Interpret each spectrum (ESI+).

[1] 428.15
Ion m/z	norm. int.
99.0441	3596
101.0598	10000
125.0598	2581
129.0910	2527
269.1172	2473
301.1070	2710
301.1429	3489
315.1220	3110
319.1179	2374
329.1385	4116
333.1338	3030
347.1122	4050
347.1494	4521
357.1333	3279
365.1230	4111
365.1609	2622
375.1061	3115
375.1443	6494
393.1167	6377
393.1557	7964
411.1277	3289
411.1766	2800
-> Likely metal adduct ion. Retention 4.4 min.

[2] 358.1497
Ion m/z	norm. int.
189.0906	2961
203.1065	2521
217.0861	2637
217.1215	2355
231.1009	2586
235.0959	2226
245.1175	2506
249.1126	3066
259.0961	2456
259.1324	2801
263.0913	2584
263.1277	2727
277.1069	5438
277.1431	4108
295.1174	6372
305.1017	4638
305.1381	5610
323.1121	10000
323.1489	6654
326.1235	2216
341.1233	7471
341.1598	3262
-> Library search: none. Formula: undetermined. Retention 4.4 min.

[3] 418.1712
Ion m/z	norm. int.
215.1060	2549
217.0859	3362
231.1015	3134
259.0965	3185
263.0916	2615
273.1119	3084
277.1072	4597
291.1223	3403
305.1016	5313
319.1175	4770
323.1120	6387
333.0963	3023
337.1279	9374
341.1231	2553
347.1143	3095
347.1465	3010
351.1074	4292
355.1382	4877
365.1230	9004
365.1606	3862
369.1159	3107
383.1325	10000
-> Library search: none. Formula: undetermined. Retention 4.4 min.

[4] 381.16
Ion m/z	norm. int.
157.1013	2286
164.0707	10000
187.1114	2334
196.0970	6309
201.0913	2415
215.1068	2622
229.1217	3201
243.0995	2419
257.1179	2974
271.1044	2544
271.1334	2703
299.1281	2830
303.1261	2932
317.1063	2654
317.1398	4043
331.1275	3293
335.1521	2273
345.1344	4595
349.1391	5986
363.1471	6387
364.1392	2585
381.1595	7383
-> Reads as calcium adduct ion (CaC13H31N3O5S+). A better scan would help confirm this. Retention 4.4 min.

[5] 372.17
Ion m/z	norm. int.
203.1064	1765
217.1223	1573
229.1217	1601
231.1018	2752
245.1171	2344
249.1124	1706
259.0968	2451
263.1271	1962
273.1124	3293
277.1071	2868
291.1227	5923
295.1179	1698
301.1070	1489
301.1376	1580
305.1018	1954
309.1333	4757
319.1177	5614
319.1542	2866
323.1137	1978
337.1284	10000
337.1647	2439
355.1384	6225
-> Reads as calcium adduct ion (CaC16H30NO6+). Retention 4.4 min.

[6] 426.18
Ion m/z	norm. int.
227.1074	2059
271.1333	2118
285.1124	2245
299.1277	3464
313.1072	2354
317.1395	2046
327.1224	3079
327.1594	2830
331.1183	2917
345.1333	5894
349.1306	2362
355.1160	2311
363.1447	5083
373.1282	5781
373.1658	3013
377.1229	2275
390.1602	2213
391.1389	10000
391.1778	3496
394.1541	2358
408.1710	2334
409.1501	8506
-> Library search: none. Formula: undetermined. Retention 4.4 min.

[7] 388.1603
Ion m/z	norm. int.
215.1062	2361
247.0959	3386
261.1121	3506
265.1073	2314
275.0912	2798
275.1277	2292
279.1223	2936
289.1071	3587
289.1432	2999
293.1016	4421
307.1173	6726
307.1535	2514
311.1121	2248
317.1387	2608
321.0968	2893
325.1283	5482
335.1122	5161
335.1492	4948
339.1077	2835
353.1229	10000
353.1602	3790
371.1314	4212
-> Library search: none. Formula: undetermined. Retention 4.5 min.

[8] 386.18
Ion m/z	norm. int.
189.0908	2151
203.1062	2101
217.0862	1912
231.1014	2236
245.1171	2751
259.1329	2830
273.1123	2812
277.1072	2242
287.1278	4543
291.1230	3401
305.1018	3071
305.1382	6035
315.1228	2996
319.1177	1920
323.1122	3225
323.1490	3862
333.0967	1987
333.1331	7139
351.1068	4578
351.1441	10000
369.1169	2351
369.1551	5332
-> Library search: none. Formula: undetermined. Retention 4.5 min.

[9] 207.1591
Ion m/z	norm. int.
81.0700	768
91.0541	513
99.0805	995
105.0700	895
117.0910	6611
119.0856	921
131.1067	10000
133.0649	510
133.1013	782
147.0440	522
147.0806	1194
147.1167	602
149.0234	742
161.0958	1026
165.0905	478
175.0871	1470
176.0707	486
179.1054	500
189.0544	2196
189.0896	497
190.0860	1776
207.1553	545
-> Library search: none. Formula: undetermined. Low-mass fragments fit 131.1067 C7H15O2+, 117.0910 C6H13O2+. Retention 4.5 min.

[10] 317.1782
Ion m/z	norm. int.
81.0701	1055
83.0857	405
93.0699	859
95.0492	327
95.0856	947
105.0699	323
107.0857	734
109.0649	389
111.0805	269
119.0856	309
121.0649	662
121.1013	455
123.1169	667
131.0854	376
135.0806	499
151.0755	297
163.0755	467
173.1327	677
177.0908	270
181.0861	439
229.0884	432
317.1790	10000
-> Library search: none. Formula: undetermined. Low-mass fragments fit 173.1327 C13H17+, 131.0854 C10H11+, 123.1169 C9H15+, 121.1013 C9H13+, 119.0856 C9H11+, 111.0805 C7H11O+, 109.0649 C7H9O+, 107.0857 C8H11+, 105.0699 C8H9+, 95.0856 C7H11+, 95.0492 C6H7O+, 93.0699 C7H9+, 83.0857 C6H11+, 81.0701 C6H9+. Retention 4.5 min.

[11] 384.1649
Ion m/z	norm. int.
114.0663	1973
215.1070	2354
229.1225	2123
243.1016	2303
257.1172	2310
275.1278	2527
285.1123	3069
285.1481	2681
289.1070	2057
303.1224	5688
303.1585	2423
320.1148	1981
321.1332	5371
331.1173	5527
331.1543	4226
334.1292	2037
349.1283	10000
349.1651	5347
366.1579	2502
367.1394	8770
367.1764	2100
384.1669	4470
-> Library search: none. Formula: undetermined. Low-mass fragments fit 114.0663 C4H8N3O+. Retention 4.5 min.

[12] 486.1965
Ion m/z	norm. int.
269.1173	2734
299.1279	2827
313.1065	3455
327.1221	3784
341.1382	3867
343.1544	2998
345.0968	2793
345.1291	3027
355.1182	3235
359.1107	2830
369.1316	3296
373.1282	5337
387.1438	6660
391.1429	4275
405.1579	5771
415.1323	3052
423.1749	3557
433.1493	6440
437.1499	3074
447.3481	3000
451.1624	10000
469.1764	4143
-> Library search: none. Formula: undetermined. Retention 4.5 min.

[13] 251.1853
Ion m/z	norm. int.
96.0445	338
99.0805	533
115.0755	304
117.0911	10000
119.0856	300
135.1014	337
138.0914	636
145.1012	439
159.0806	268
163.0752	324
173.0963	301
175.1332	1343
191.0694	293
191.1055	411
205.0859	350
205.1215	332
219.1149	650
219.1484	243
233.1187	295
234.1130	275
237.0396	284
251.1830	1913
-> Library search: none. Formula: undetermined. Low-mass fragments fit 138.0914 C8H12NO+, 117.0911 C6H13O2+. Retention 4.6 min.

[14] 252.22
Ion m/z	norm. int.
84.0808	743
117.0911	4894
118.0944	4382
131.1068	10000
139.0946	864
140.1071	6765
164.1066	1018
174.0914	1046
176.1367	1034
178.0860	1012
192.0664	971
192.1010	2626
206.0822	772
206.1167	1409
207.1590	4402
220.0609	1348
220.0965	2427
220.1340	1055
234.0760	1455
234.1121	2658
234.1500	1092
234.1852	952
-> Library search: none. Formula: undetermined. Retention 4.6 min.

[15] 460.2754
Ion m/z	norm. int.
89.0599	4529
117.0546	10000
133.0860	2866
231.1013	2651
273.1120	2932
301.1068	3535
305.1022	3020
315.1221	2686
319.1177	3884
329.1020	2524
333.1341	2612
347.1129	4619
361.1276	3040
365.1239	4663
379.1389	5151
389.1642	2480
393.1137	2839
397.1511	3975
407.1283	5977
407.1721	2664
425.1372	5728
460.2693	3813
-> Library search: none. Formula: undetermined. Low-mass fragments fit 133.0860 C6H13O3+, 117.0546 C5H9O3+, 89.0599 C4H9O2+. Possible markers: 133.0860 (polyethylene glycol unit), 89.0599 (polyethylene glycol unit). Retention 4.6 min.

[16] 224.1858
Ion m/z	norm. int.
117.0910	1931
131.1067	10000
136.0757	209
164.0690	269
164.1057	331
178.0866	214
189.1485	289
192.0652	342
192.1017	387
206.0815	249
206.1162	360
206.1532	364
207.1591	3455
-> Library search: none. Formula: undetermined. Retention 4.6 min.

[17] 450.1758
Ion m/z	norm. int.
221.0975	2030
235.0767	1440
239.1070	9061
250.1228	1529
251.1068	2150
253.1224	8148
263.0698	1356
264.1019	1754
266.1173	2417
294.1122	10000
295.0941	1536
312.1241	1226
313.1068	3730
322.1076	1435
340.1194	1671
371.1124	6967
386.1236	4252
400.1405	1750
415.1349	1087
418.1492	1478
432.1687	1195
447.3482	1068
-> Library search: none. Formula: undetermined. Retention 4.7 min.

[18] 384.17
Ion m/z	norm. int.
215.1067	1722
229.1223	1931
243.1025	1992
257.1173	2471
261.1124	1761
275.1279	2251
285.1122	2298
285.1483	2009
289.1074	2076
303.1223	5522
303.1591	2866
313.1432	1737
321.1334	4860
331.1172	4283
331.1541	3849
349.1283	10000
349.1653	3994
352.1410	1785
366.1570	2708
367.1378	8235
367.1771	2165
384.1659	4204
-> Likely metal adduct ion. Retention 4.7 min.

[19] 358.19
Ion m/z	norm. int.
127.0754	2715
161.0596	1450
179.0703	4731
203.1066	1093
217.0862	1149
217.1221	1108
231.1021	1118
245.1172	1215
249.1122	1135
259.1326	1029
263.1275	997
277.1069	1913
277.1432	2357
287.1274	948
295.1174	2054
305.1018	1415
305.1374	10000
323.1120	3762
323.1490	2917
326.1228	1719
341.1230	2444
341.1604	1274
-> Reads as calcium adduct ion (CaC16H32NO5+). Retention 4.7 min.

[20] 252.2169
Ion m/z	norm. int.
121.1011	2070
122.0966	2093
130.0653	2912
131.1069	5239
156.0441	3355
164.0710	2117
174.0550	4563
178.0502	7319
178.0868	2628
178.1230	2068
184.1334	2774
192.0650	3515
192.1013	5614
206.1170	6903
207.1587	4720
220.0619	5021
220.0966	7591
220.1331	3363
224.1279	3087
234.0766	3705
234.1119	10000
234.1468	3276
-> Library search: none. Formula: undetermined. Retention 4.7 min.

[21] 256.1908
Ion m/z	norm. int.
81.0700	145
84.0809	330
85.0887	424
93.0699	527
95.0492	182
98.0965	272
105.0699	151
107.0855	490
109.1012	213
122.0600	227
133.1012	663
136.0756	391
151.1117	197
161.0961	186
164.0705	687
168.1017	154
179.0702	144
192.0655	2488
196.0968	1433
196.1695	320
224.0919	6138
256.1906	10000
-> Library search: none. Formula: undetermined. Low-mass fragments fit 107.0855 C8H11+, 93.0699 C7H9+, 84.0809 C5H10N+. Retention 4.7 min.

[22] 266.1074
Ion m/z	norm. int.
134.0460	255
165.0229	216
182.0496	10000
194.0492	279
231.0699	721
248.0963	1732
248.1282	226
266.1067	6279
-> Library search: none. Formula: undetermined. Retention 4.7 min.

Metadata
Source given for the study: environmental samples
Acquired on: Q Exactive
Setting: coral reef, Moorea
Material: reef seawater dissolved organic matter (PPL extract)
Extract: solid-phase extraction (PPL)
Dataset: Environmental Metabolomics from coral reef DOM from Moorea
